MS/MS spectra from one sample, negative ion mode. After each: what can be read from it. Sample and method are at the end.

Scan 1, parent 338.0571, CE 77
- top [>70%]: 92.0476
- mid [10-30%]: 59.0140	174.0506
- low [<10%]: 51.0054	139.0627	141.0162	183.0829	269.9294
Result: No confident match or formula. Observed at 541 s.

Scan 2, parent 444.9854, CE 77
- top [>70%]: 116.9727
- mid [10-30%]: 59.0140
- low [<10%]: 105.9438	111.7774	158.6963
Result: Likely inorganic or metal-containing ion. This scan alone may not settle the call. (p = 0.78). Observed at 541 s.

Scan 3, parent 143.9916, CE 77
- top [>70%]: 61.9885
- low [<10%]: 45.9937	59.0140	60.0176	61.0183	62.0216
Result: Likely salt cluster ion: C2H3NO5Na-. (p = 0.97). Observed at 541 s.

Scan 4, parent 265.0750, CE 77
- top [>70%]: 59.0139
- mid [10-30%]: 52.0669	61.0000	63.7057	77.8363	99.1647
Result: Ion formula C10H17O6S-; adduct and structure open. This scan alone may not settle the call. (p = 0.91). Observed at 542 s.

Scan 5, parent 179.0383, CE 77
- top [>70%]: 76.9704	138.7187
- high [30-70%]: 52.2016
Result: Tentative composition C6H11O4S-. This ion alone may not settle the call. Observed at 542 s.

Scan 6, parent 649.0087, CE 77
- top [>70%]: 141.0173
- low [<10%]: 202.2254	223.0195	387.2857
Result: Likely salt cluster ion: C14H24O18PNa6-. This scan alone may not settle the call. (p = 0.76). Observed at 542 s.

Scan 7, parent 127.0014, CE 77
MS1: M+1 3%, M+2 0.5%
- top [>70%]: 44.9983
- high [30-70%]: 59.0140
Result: Likely salt cluster ion: C3H4O4Na-. (p = 0.97). Observed at 543 s.

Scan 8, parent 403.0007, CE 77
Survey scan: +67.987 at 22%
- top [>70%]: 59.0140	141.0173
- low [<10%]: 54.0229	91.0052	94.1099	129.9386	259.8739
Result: Likely salt cluster ion: C10H15O10Na3K-. This scan alone may not settle the call. (p = 0.95). Observed at 543 s.

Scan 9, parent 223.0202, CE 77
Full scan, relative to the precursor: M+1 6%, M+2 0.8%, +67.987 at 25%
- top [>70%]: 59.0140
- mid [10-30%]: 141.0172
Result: Likely salt cluster ion: C6H9O6Na2-. (p = 0.97). Observed at 543 s.

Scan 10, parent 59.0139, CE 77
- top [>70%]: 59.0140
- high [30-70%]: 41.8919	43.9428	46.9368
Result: Ion formula C2H3O2-; adduct and structure open. This scan alone may not settle the call. Much of the strong signal is not assigned to this ion. Observed at 543 s.

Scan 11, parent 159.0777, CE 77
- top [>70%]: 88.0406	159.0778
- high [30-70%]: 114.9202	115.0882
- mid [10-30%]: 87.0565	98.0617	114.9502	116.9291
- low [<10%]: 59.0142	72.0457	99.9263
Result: Mass differences fit CO2 to 115.0882. Main product ions: 115.0882 C5H11N2O-, 98.0617 C5H8NO-, 88.0406 C3H6NO2-, 87.0565 C3H7N2O-. Likely alanyl-L-alanine, CC(N)C(=O)NC(C)C(=O)O or a close isomer (C6H12N2O3, [M-H]-). Likely class: Carboxylic acids and derivatives. (p = 0.84). Observed at 543 s.
Possible structures for C6H12N2O3 [M-H]- (probability): 84% alanyl-L-alanine, CC(N)C(=O)NC(C)C(=O)O; 3% 4-amino-2-(aminomethyl)-3-oxopentanoic acid, CC(N)C(=O)C(CN)C(=O)O; 13% not listed

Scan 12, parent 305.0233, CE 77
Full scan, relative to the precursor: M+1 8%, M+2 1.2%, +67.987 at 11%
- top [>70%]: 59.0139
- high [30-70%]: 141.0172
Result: Likely salt cluster ion: C8H12O8Na3-. (p = 0.97). Observed at 544 s.

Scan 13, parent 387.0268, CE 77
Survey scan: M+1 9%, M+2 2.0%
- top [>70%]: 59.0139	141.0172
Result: Likely salt cluster ion: C10H15O10Na4-. (p = 0.86). Observed at 544 s.

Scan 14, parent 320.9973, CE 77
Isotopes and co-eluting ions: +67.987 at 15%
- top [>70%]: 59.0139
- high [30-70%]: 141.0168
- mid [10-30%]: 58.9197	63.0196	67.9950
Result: Likely salt cluster ion: C6H12O10PNa2-. (p = 0.96). Observed at 545 s.

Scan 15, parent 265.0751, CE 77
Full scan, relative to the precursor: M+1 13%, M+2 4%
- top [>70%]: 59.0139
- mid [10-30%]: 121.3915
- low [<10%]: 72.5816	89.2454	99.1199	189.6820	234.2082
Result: Ion formula C10H17O6S-; adduct and structure open. This scan alone may not settle the call. (p = 0.91). Observed at 545 s.

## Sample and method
Acquired on: Thermo Orbitrap Exploris 240
Sample: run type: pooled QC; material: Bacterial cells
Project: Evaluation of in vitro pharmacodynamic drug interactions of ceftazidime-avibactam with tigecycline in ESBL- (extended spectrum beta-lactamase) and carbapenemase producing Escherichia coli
